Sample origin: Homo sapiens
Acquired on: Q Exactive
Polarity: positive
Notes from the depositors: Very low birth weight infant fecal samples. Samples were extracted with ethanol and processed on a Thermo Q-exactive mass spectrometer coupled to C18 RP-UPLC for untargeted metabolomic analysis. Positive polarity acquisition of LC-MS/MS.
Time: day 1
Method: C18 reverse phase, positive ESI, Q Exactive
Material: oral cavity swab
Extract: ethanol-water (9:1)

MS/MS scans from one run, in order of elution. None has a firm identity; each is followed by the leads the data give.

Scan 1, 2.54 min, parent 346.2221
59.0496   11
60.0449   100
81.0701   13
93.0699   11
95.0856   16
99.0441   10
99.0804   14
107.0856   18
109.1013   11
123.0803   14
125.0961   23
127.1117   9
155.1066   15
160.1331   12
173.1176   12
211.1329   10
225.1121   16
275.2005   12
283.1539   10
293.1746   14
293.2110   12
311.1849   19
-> Ion formula probably C17H32NO6+. This scan alone may not settle the call. (p = 0.80).
Peak formulas, by exact mass: m/z 311.1849 C17H27O5+ | m/z 293.1746 C17H25O4+ | m/z 283.1539 C15H23O5+ | m/z 211.1329 C12H19O3+ | m/z 173.1176 C9H17O3+ | m/z 160.1331 C8H18NO2+ | m/z 155.1066 C9H15O2+ | m/z 127.1117 C8H15O+ | m/z 125.0961 C8H13O+ | m/z 123.0803 C8H11O+ | m/z 109.1013 C8H13+ | m/z 107.0856 C8H11+ | m/z 99.0804 C6H11O+ | m/z 99.0441 C5H7O2+ | m/z 95.0856 C7H11+ | m/z 93.0699 C7H9+ | m/z 81.0701 C6H9+ | m/z 59.0496 C3H7O+

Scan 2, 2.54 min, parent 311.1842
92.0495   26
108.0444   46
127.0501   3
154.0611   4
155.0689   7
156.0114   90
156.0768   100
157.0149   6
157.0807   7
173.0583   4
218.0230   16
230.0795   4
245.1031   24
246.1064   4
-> Ion formula probably C17H27O5+. This scan alone may not settle the call.

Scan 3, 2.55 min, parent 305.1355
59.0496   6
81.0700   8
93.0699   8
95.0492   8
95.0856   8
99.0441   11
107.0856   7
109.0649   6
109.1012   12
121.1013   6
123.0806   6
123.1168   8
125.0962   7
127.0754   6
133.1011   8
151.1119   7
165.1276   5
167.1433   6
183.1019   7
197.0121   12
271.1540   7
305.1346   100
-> C15H22NaO5+; most likely C15H22O5 as [M+Na]+. No structure assigned. (p = 0.77).
Peak formulas, by exact mass: m/z 305.1346 precursor | m/z 183.1019 C10H15O3+ | m/z 167.1433 C11H19O+ | m/z 165.1276 C11H17O+ | m/z 151.1119 C10H15O+ | m/z 133.1011 C10H13+ | m/z 127.0754 C7H11O2+ | m/z 125.0962 C8H13O+ | m/z 123.1168 C9H15+ | m/z 123.0806 C8H11O+ | m/z 121.1013 C9H13+ | m/z 109.1012 C8H13+ | m/z 109.0649 C7H9O+ | m/z 107.0856 C8H11+ | m/z 99.0441 C5H7O2+ | m/z 95.0856 C7H11+ | m/z 95.0492 C6H7O+ | m/z 93.0699 C7H9+ | m/z 81.0700 C6H9+ | m/z 59.0496 C3H7O+
